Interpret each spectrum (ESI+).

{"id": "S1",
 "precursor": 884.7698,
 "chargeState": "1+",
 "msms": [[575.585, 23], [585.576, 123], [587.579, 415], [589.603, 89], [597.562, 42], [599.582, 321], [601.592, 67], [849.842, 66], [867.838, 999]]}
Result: The ion is C56H102NO6+. Some main peaks are unassigned, so the spectrum may be mixed. Eluted at 27.1 min.

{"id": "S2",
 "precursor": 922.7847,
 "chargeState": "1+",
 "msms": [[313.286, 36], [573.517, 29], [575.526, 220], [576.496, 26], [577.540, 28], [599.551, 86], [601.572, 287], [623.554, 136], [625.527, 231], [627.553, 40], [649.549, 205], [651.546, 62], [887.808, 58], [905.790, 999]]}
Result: The ion is C59H104NO6+. A better scan would help confirm this. Eluted at 27.2 min.

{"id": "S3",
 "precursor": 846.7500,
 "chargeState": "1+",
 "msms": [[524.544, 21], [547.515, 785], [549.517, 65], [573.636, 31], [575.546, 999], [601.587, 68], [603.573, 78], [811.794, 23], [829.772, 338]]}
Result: Best ion formula, uncertain: C53H98NO6+. The selected precursor is its M+2 isotope peak. Eluted at 27.2 min.

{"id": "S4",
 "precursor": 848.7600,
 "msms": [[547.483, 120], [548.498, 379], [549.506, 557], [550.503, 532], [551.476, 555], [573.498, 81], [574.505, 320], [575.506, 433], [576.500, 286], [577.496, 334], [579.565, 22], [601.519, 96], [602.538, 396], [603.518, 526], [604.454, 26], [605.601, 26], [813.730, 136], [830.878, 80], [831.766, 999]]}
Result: Best ion formula, uncertain: C53H100NO6+. The selected precursor is its M+2 isotope peak. Eluted at 27.3 min.

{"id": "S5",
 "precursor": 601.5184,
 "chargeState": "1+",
 "msms": [[91.054, 30, "C7H7+"], [93.070, 95, "C7H9+"], [95.085, 400, "C7H11+"], [97.065, 20, "C6H9O+"], [97.101, 125, "C7H13+"], [105.070, 26, "C8H9+"], [107.086, 110, "C8H11+"], [109.101, 290, "C8H13+"], [111.080, 33, "C7H11O+"], [111.117, 61, "C8H15+"], [119.086, 39, "C9H11+"], [121.101, 212, "C9H13+"], [123.117, 167, "C9H15+"], [133.101, 63, "C10H13+"], [135.117, 204, "C10H15+"], [137.133, 81, "C10H17+"], [139.112, 25, "C9H15O+"], [147.117, 56, "C11H15+"], [149.133, 120, "C11H17+"], [151.148, 58, "C11H19+"], [153.128, 35, "C10H17O+"], [161.133, 62, "C12H17+"], [163.148, 73, "C12H19+"], [165.164, 29, "C12H21+"], [175.148, 50, "C13H19+"], [177.164, 26, "C13H21+"], [189.164, 23, "C14H21+"], [245.227, 59, "C18H29+"], [247.243, 75, "C18H31+"], [263.237, 179, "C18H31O+"], [265.253, 144, "C18H33O+"], [319.263, 19, "C21H35O2+"], [339.290, 27, "C21H39O3+"], [527.483, 24, "C36H63O2+ (loss of C3H6O2)"], [545.494, 43, "C36H65O3+ (loss of C3H4O)"], [601.519, 999, "C39H69O4+ (precursor)"]]}
Result: C39H69O4+; most likely C39H70O5 as [M+H-H2O]+. No structure assigned. (p = 0.85). Eluted at 27.3 min.

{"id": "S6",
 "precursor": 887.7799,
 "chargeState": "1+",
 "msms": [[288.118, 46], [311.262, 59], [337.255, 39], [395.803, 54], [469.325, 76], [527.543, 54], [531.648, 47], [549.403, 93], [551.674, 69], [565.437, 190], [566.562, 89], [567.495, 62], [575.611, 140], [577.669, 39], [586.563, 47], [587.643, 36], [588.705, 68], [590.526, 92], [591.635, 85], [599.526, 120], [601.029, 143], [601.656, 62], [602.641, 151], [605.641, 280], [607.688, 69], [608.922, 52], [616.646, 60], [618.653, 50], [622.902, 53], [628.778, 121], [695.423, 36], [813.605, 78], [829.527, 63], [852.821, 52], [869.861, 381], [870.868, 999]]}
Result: The ion is C55H103N2O6+. This ion alone may not settle the call. Eluted at 27.3 min.

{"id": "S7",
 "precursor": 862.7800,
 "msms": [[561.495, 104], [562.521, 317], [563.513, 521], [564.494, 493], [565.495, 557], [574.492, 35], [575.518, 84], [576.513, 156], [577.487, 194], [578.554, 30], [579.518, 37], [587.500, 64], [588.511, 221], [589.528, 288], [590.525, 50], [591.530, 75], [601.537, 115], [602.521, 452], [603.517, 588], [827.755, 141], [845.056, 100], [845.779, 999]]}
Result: Best ion formula, uncertain: C54H104NO6+. A better scan would help confirm this. Eluted at 27.6 min.

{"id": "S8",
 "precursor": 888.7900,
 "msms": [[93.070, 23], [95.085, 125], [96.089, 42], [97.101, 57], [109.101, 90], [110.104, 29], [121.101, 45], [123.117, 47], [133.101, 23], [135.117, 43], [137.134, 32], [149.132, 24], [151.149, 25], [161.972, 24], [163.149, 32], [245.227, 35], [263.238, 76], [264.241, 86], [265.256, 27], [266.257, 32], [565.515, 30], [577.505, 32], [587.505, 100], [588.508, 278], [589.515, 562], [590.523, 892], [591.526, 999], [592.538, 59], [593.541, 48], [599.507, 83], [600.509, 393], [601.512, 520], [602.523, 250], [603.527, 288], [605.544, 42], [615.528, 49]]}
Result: The ion is C56H104NO6+. The selected precursor is its M+2 isotope peak. Eluted at 27.6 min.

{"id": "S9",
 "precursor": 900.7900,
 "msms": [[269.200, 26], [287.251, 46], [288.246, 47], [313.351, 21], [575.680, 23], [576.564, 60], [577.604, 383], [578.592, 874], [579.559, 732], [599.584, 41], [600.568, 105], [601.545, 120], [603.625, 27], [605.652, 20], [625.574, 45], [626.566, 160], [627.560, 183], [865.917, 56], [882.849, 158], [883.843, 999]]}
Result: Best ion formula, uncertain: C57H104NO6+. The selected precursor is its M+2 isotope peak. Eluted at 27.7 min.

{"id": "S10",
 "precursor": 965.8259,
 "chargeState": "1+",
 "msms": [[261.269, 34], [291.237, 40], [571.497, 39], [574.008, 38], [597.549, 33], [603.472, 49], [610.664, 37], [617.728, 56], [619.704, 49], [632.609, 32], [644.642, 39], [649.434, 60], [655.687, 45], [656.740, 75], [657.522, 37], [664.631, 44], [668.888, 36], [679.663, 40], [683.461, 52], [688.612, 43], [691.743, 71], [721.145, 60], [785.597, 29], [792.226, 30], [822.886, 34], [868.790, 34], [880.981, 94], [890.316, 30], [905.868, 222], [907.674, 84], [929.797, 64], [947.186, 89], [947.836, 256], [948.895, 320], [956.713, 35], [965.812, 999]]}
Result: Best ion formula, uncertain: C61H109N2O6+. This ion alone may not settle the call. Eluted at 27.7 min.

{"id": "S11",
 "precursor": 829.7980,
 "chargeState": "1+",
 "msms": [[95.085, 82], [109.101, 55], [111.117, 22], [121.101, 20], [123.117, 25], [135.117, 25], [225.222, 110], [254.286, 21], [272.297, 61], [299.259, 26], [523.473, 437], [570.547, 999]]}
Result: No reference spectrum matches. No confident formula. Small ions: 109.101 C8H13+, 95.085 C7H11+. Eluted at 27.7 min.

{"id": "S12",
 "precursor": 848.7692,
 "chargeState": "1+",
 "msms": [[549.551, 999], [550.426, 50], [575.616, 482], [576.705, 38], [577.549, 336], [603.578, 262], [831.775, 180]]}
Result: The ion is C53H102NO6+. A better scan would help confirm this. Eluted at 27.7 min.

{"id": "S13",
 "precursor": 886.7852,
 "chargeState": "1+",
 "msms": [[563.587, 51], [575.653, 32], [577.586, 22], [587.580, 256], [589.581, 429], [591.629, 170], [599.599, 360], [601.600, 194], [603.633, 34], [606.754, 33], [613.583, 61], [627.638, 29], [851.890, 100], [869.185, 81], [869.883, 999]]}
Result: Best ion formula, uncertain: C56H104NO6+. Eluted at 27.7 min.

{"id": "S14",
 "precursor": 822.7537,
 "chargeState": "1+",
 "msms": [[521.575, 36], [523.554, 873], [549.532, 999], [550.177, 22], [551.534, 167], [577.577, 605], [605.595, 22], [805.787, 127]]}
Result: Best ion formula, uncertain: C51H100NO6+. Eluted at 27.7 min.

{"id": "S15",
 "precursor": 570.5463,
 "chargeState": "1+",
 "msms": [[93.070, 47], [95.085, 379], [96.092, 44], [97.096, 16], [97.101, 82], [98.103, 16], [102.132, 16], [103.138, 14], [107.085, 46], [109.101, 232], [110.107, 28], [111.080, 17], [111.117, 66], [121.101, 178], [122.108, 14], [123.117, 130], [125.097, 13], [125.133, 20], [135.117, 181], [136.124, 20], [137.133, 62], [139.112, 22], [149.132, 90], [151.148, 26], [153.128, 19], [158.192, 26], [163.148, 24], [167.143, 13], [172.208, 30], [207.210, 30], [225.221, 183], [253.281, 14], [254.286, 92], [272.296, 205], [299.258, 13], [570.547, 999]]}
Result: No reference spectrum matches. Tentative formulas, best first: C35H72NO4+ 0.85. If C35H72NO4+: assigned ions: 272.296 C17H38NO+, 225.221 C15H29O+, 207.210 C15H27+, 163.148 C12H19+, 153.128 C10H17O+, 151.148 C11H19+, 149.132 C11H17+, 139.112 C9H15O+, 137.133 C10H17+, 135.117 C10H15+, 125.133 C9H17+, 123.117 C9H15+, 121.101 C9H13+, 111.117 C8H15+, 111.080 C7H11O+, 109.101 C8H13+, 107.085 C8H11+, 97.101 C7H13+, 95.085 C7H11+, 93.070 C7H9+. Eluted at 27.7 min.

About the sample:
Mass spectrometer: LTQ Velos ETD
Method: LC-MS/MS lipidomics positive mode
Run type: pooled QC
Study: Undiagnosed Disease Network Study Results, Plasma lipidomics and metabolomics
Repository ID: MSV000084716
